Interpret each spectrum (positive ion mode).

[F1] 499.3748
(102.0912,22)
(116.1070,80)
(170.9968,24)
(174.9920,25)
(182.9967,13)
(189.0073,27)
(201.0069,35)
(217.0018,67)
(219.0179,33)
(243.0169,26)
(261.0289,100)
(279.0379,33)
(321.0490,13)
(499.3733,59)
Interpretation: Best ion formula, uncertain: C27H51N2O6+. This scan alone may not settle the call. Observed at 19 s.

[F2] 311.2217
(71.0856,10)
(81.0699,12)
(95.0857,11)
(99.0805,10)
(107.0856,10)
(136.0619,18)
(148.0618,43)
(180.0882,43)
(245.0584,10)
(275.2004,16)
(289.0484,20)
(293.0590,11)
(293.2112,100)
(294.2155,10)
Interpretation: Likely formula C18H30O4 ([M+H]+, ion C18H31O4+). Observed at 55 s.
Peaks:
  293.2112 C18H29O3+ (H2O lost)
  275.2004 C18H27O2+ (2 H2O lost)
  107.0856 C8H11+
  99.0805 C6H11O+
  95.0857 C7H11+
  81.0699 C6H9+
  71.0856 C5H11+

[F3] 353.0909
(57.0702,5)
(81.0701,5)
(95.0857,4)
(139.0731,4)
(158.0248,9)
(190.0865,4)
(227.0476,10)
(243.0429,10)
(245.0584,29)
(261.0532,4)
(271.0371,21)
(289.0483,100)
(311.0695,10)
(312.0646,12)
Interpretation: Likely iron adduct ion: FeC15H23NO5+. Observed at 58 s.

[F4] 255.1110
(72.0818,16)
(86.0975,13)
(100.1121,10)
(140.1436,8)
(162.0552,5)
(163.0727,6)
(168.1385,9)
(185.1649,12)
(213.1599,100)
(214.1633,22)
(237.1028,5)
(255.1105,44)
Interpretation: By mass alone: 100.1121 C6H14N+. Observed at 197 s.

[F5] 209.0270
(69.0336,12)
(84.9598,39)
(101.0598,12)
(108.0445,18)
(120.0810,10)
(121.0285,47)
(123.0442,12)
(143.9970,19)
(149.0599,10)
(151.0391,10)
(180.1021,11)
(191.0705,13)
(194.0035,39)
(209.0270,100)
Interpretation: By mass alone: 123.0442 C7H7O2+, 69.0336 C4H5O+. Observed at 232 s.

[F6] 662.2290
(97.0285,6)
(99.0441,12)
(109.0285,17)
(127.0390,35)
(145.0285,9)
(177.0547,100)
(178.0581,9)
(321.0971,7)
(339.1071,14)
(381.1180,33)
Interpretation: Tentatively COc1cc(C=CC(=O)OC2C(O)C(CO)OC2(COC(C)=O)OC2OC(COC(C)=O)C(O)C(O)C2OC(C)=O)ccc1O or a related isomer (C28H36O17, [M+NH4]+). Observed at 238 s.
Peaks:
  381.1180 C18H21O9+
  339.1071 C16H19O8+
  321.0971 C16H17O7+
  177.0547 C10H9O3+
  145.0285 C9H5O2+
  127.0390 C6H7O3+
  109.0285 C6H5O2+
  99.0441 C5H7O2+
  97.0285 C5H5O2+

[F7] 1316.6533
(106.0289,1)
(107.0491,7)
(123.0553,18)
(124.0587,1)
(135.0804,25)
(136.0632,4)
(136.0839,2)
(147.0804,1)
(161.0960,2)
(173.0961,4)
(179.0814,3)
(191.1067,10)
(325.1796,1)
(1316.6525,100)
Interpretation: By mass alone: 135.0804 C9H11O+, 123.0553 C6H7N2O+, 107.0491 C7H7O+. Observed at 462 s.

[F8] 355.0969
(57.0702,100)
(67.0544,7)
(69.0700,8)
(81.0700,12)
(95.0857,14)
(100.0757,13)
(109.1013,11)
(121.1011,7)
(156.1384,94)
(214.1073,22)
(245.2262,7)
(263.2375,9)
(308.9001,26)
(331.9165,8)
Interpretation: By mass alone: 121.1011 C9H13+, 109.1013 C8H13+, 100.0757 C5H10NO+, 95.0857 C7H11+, 81.0700 C6H9+, 69.0700 C5H9+, 67.0544 C5H7+, 57.0702 C4H9+. Observed at 466 s.

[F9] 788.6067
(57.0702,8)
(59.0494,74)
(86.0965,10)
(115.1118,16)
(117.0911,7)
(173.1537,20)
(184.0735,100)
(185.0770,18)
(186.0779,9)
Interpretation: By mass alone: 173.1537 C10H21O2+, 117.0911 C6H13O2+, 115.1118 C7H15O+, 86.0965 C5H12N+, 59.0494 C3H7O+, 57.0702 C4H9+. Observed at 488 s.

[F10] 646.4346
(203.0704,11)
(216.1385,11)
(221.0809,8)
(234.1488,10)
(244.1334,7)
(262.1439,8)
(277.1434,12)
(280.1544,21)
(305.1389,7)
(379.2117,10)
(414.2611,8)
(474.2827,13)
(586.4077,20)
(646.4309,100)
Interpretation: No confident match or formula. Observed at 551 s.

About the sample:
MS platform: Q Exactive
Preparation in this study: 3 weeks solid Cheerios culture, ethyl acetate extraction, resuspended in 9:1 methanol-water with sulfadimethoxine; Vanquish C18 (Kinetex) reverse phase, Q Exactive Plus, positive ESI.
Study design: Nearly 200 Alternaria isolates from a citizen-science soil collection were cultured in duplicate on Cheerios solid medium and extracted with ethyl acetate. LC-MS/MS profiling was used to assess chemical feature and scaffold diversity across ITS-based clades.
Run details: material: fungal culture extract; time: 3 weeks; method: C18 reverse phase, positive ESI, Q Exactive; extract: ethyl acetate; run type: medium control
Title: Chemical and Genetic Fungal Diversity
Keywords: LCMS, ALTERNARIA
Accession: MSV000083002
